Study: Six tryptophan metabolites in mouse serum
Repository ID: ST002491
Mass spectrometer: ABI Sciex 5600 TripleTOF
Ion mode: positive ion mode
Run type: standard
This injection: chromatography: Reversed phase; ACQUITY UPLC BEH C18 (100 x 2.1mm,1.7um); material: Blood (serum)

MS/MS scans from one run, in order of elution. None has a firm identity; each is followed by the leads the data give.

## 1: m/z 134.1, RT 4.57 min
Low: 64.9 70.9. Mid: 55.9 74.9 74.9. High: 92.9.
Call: Likely inorganic or metal-containing ion. This scan alone may not settle the call.

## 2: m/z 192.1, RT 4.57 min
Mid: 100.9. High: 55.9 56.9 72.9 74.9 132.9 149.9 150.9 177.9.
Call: Likely inorganic or metal-containing ion. This scan alone may not settle the call.

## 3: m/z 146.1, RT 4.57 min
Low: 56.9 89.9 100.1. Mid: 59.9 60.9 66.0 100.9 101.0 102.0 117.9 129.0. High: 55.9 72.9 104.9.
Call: Likely inorganic or metal-containing ion. This scan alone may not settle the call.
